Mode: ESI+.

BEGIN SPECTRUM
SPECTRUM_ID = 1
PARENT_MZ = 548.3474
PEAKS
123.0811(1.00) C8H11O+
124.0842(0.12)
297.1239(0.74) C17H17N2O3+
298.1260(0.14)
419.1964(0.26) C25H27N2O4+
420.1998(0.07)
475.2581(0.07) C29H35N2O4+ loss of C4H11N
END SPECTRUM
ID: Tentative composition C33H46N3O4+. (p = 0.50). Observed at 508 s.

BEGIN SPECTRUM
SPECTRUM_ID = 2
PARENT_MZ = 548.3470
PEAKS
108.0570(0.05)
123.0807(1.00) C8H11O+
124.0830(0.12)
175.0521(0.03)
297.1241(0.56) C17H17N2O3+
298.1279(0.10)
403.2945(0.04)
419.1976(0.33) C25H27N2O4+
420.1993(0.10)
437.2038(0.16)
438.2095(0.07)
451.2956(0.04) C28H39N2O3+ loss of C5H7NO
475.2567(0.07) C29H35N2O4+ loss of C4H11N
493.2632(0.03)
END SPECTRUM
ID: Tentative composition C33H46N3O4+. (p = 0.50). Observed at 500 s.

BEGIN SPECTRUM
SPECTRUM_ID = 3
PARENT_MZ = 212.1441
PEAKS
92.0507(0.04) C6H6N+
93.0578(0.12)
118.0654(0.03)
119.0724(0.04)
120.0813(1.00) C8H10N+ loss of C7H8
121.0839(0.10)
134.0959(0.03)
135.1058(0.08)
152.0619(0.03)
153.0688(0.05) C12H9+ loss of C3H9N
168.0796(0.08) C12H10N+ loss of C3H8
169.0885(0.18)
170.0960(0.29) C12H12N+ loss of C3H6
171.0999(0.05)
212.1436(0.41) C15H18N+ (precursor)
END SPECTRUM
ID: Tentatively N-phenyl-4-propan-2-ylaniline, CC(C)c1ccc(Nc2ccccc2)cc1 (C15H17N, [M+H]+). Class: Benzene and substituted derivatives. (p = 0.66). Observed at 430 s.
Candidates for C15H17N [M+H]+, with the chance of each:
0.66 N-phenyl-4-propan-2-ylaniline, CC(C)c1ccc(Nc2ccccc2)cc1
0.34 something else

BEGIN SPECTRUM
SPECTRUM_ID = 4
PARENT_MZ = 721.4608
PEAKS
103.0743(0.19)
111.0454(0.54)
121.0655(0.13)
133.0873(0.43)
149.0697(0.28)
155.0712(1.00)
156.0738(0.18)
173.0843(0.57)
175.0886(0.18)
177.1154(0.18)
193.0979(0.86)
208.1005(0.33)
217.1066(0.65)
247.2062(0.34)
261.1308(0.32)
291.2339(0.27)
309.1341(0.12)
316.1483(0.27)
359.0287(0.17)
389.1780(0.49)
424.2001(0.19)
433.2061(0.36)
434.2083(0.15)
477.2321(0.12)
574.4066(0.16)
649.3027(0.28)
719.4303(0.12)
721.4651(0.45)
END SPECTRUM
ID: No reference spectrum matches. No confident formula. Observed at 448 s.

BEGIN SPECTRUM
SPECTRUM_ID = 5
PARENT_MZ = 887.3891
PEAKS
111.0427(0.03)
155.0704(0.29) C8H11O3+
156.0743(0.03)
173.0831(0.04) C8H13O4+
175.0781(0.02)
199.1002(0.02)
217.1073(0.06)
261.1350(0.03) C12H21O6+
389.1805(0.03)
433.2073(0.05)
466.2113(0.02)
477.2319(0.02)
552.2447(0.04)
552.7531(0.03)
660.3012(0.03)
660.7969(0.02)
768.3438(0.02)
768.8458(0.02)
854.3757(0.02)
876.3986(0.08)
876.8969(0.06)
877.3953(0.04)
877.8995(0.02)
884.3784(0.06)
884.8829(0.11)
885.3852(0.06)
885.8762(0.02)
887.3879(1.00) C40H64NaO20+ (precursor)
END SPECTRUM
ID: C40H64NaO20+; most likely C40H64O20 as [M+Na]+. No structure assigned. Another ion of the same compound would help confirm this. (p = 0.74). Observed at 429 s.

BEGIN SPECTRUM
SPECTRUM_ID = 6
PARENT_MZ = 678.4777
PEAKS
121.0657(0.24) C8H9O+
131.0708(0.13) C6H11O3+
133.0861(0.69) C6H13O3+
147.0834(0.26)
163.1110(0.17) C11H15O+
165.0915(0.28) C10H13O2+
166.0891(0.12)
177.1125(0.27) C8H17O4+
207.1386(0.14) C13H19O2+
209.1145(0.33)
217.1055(0.13) C10H17O5+
217.1630(0.13)
221.1435(0.20)
247.2042(1.00) C17H27O+
248.2090(0.12)
268.9779(0.13)
285.0077(0.18)
287.0027(0.14)
291.2316(0.49) C19H31O2+
292.2383(0.26)
297.1746(0.17)
535.3055(0.14)
617.4162(0.17)
661.4482(0.38) C35H65O11+ loss of NH3
662.4566(0.20)
676.3308(0.22)
676.8377(0.17)
678.4763(0.31) C35H68NO11+ (precursor)
END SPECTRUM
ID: Tentative composition C35H68NO11+. (p = 0.78). Observed at 428 s.

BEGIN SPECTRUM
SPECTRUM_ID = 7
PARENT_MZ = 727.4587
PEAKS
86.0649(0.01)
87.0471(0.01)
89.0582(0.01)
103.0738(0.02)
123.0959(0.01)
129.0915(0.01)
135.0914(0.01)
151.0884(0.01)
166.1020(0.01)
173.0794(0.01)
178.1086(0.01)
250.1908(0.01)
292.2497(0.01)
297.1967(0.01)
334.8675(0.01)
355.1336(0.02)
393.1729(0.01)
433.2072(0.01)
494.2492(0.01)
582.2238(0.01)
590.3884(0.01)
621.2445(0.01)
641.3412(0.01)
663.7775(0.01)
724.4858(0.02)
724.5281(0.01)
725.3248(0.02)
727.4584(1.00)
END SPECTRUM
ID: Ion formula C37H68NaO12+; adduct and structure open. Another ion of the same compound would help confirm this. Observed at 424 s.

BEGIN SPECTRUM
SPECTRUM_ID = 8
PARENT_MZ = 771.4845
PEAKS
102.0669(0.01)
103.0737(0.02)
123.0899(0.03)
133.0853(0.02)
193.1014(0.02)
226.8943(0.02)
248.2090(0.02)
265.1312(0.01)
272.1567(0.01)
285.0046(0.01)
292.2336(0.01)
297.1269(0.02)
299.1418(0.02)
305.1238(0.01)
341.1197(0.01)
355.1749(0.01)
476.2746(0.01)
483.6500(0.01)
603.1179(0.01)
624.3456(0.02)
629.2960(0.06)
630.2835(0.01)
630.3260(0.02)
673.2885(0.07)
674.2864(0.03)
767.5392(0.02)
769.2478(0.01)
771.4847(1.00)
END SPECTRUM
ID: Tentative composition C39H72NaO13+. Another ion of the same compound would help confirm this. Observed at 424 s.

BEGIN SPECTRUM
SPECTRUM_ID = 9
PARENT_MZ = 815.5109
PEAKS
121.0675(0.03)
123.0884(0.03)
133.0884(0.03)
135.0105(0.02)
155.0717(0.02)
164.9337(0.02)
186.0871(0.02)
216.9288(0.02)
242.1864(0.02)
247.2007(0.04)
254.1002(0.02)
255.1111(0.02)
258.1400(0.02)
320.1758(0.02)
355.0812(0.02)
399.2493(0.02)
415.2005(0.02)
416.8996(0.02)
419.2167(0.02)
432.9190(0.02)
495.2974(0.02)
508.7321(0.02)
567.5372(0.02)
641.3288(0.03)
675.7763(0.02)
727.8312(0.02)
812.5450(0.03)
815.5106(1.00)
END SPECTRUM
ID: Tentative composition C41H76NaO14+. Another ion of the same compound would help confirm this. Observed at 422 s.

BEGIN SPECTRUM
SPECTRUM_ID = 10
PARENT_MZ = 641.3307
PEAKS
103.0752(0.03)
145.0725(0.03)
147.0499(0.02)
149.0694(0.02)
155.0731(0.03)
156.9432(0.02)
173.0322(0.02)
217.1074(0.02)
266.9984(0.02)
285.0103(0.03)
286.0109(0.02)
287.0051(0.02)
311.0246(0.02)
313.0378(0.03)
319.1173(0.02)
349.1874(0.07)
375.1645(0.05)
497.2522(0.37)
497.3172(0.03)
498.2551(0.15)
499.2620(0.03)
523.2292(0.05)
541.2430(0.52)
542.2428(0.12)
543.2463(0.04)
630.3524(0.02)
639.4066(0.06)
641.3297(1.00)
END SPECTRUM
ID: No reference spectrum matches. No confident formula. Observed at 419 s.

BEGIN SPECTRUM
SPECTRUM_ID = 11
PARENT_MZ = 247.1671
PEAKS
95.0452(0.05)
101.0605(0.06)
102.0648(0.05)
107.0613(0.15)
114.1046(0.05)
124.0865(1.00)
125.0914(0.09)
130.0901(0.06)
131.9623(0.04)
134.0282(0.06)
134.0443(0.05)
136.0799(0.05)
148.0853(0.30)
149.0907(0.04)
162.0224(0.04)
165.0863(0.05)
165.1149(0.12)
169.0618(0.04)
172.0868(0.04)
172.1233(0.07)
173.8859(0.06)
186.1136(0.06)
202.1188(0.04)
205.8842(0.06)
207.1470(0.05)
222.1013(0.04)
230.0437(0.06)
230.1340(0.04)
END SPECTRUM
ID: Tentative composition C16H23O2+. This scan alone may not settle the call. Some main peaks are unassigned, so the spectrum may be mixed. Observed at 470 s.

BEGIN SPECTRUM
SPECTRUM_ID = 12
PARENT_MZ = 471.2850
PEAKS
108.0562(0.04)
123.0809(0.91) C8H11O+
124.0834(0.10)
175.0504(0.24) C9H7N2O2+
193.0614(1.00) C9H9N2O3+
194.0646(0.12)
297.1230(0.06) C17H17N2O3+
315.1337(0.44) C17H19N2O4+
316.1380(0.06)
END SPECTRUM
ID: Tentative composition C27H39N2O5+. (p = 0.52). Observed at 412 s.

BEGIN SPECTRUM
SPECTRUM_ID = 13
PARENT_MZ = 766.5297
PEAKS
89.0588(0.35) C4H9O2+
103.0414(0.25)
123.0918(0.26)
131.0789(0.29)
133.0858(1.00) C6H13O3+
147.0770(0.28)
155.0696(0.20) C8H11O3+
165.0944(0.28)
177.1125(0.64) C8H17O4+
211.0771(0.23) C14H11O2+
221.1360(0.37)
221.1587(0.29)
247.2045(0.93) C17H27O+
248.2048(0.28)
271.1606(0.25)
281.1712(0.19)
291.2331(0.96) C19H31O2+
292.2317(0.24)
316.1473(0.38)
335.1313(0.20)
335.2546(0.31) C21H35O3+
459.2536(0.29)
476.2764(0.23) C19H42NO12+
607.3146(0.21)
623.3291(0.20)
623.3610(0.31) C30H55O13+
749.4939(0.73)
766.5327(0.63) C39H76NO13+ (precursor)
END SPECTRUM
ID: Tentative composition C39H76NO13+. This scan alone may not settle the call. (p = 0.71). Observed at 423 s.

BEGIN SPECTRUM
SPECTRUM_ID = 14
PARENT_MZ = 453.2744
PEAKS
93.0687(0.03)
95.0879(0.03)
107.0556(0.03)
108.0680(0.03)
123.0811(0.79) C8H11O+
124.0849(0.08)
147.0596(0.10)
149.0727(0.04)
169.0773(0.03)
172.0973(0.04) C8H14NO3+
175.0512(0.24) C9H7N2O2+
176.0534(0.04)
178.0635(0.03)
193.0611(1.00) C9H9N2O3+
194.0660(0.17)
195.0654(0.05)
226.0536(0.04)
297.1231(0.07) C17H17N2O3+
315.1318(0.24) C17H19N2O4+
316.1356(0.12)
END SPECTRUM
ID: Tentative composition C27H37N2O4+. (p = 0.52). Observed at 411 s.

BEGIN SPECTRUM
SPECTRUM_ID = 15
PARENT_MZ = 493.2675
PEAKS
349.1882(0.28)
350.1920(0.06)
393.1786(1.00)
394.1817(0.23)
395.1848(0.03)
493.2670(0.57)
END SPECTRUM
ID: C27H38N2NaO5+; most likely C27H38N2O5 as [M+Na]+. No structure assigned. Another ion of the same compound would help confirm this. (p = 0.83). Observed at 411 s.

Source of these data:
Instrument: maXis
Study design: Background analysis of catchall buccal swabs, run without human sample material, to characterise chemical background from the swab itself. Swab extracts and zero-volume injections were analysed by positive-mode LC-MS/MS.
Method: C18 reversed phase, positive mode, LC-MS/MS, maXis Impact
Run type: blank
Data set: Swab background analysis of catchall buccal swabs
Keywords: Swab background
MassIVE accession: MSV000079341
